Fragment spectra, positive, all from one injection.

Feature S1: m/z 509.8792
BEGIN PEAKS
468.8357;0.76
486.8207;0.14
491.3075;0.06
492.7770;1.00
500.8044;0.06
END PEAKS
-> Reads as inorganic or metal-containing ion. RT 5.8 min.

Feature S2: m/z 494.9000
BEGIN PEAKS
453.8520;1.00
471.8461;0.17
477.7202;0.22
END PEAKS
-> Reads as inorganic or metal-containing ion. RT 6.5 min.

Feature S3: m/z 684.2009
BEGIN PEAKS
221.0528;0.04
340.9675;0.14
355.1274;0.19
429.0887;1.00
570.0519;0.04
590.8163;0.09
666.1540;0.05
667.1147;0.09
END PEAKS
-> Reads as siloxane background ion. This scan alone may not settle the call. RT 6.1 min.

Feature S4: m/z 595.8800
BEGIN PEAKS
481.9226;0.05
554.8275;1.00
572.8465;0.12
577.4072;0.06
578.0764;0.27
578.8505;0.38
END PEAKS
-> Reads as inorganic or metal-containing ion. This scan alone may not settle the call. RT 5.7 min.

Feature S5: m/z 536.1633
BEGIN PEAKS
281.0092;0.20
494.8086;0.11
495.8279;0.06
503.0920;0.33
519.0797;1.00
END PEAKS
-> Reads as siloxane background ion. This scan alone may not settle the call. RT 6.7 min.

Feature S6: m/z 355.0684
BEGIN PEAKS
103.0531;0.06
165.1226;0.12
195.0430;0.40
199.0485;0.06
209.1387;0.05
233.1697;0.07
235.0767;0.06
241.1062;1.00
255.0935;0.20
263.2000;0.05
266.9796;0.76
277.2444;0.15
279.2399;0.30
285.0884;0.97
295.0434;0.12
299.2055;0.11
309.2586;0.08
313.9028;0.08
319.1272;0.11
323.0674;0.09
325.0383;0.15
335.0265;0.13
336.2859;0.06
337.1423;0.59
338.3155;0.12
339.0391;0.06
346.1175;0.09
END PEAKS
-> Reads as siloxane background ion. This scan alone may not settle the call. RT 6.0 min.

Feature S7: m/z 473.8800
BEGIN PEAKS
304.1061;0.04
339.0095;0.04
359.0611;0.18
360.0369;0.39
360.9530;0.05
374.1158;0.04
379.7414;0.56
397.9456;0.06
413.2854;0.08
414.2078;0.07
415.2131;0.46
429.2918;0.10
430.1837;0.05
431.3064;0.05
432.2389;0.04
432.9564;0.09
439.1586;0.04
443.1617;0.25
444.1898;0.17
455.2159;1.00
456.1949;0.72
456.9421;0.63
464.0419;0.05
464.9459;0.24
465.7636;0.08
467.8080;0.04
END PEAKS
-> Reads as inorganic or metal-containing ion. This scan alone may not settle the call. RT 6.4 min.

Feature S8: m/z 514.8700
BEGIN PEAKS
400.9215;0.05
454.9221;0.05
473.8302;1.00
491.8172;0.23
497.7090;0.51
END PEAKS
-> Reads as inorganic or metal-containing ion. This scan alone may not settle the call. RT 5.4 min.

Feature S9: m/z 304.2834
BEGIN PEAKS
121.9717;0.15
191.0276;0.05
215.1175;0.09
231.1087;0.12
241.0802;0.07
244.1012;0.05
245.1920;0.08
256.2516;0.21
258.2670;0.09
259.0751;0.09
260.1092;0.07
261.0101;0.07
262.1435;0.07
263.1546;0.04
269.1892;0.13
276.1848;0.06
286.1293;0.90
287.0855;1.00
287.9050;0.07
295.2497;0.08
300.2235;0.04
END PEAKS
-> Composition C17H38NO3+; not identified further. This scan alone may not settle the call. Much of the strong signal is not assigned to this ion. RT 7.2 min.

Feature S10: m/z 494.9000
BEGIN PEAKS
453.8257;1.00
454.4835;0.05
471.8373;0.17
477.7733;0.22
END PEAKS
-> Reads as inorganic or metal-containing ion. This scan alone may not settle the call. RT 5.5 min.

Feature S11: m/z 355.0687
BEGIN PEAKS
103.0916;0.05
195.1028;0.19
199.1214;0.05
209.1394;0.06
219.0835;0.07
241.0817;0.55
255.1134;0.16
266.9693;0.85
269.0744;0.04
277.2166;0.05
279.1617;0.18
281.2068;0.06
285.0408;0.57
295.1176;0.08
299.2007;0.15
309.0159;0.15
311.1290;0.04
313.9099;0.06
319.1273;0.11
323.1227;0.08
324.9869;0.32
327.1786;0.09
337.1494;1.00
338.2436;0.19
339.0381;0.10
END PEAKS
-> Reads as siloxane background ion. This scan alone may not settle the call. RT 7.1 min.

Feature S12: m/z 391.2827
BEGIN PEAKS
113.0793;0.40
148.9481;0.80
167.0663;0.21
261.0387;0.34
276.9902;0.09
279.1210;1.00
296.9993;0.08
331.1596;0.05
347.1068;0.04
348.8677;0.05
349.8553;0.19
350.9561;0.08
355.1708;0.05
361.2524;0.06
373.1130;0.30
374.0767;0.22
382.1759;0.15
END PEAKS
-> Best ion formula, uncertain: C24H39O4+. This scan alone may not settle the call. Much of the strong signal is not assigned to this ion. RT 5.7 min.

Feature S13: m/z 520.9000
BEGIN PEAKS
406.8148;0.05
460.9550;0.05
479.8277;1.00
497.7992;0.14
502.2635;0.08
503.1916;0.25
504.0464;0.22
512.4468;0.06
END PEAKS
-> Reads as inorganic or metal-containing ion. This scan alone may not settle the call. RT 6.4 min.

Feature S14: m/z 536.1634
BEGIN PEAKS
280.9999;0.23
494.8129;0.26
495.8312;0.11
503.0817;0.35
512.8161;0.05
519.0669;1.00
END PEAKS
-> Reads as siloxane background ion. This scan alone may not settle the call. RT 5.6 min.

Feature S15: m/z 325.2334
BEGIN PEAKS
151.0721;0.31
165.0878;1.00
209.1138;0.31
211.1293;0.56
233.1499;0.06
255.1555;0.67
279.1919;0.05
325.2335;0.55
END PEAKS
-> Ranked ion formulas (unconfirmed): C17H34NaO4+ (score 0.21, explains 82%). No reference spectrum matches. RT 5.4 min.

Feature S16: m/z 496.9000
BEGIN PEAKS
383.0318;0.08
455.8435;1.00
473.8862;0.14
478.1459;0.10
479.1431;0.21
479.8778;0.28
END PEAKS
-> Reads as inorganic or metal-containing ion. This scan alone may not settle the call. RT 6.6 min.

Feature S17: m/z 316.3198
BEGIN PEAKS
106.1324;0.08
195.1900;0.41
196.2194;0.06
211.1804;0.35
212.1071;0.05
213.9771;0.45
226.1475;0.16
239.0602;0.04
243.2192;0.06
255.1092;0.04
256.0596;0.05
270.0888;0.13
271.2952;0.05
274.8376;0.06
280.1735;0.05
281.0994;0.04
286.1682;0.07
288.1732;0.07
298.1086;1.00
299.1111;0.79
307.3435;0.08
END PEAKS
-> Best ion formula, uncertain: C19H42NO2+. Much of the strong signal is not assigned to this ion. RT 7.1 min.

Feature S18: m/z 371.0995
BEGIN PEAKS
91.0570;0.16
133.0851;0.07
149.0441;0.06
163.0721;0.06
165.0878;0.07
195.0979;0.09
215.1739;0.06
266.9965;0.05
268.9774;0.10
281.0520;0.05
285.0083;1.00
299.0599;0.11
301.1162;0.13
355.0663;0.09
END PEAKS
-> Reads as siloxane background ion. This scan alone may not settle the call. RT 5.8 min.

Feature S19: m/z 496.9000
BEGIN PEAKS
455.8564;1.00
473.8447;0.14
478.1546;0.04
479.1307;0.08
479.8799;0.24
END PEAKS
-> Reads as inorganic or metal-containing ion. RT 5.6 min.

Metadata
Organism or sample type: Homo sapiens
Mass spectrometer: LTQ Orbitrap Velos
Study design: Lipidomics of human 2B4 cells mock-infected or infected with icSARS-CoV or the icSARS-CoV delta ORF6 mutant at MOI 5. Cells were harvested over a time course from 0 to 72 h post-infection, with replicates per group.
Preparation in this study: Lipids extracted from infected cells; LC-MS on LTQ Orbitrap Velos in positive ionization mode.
Material: cells
Treatment: mock infection
Method: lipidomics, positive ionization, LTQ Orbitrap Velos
Dose: MOI 5
Strain: 2B4
Time: 60 h post-infection
Title: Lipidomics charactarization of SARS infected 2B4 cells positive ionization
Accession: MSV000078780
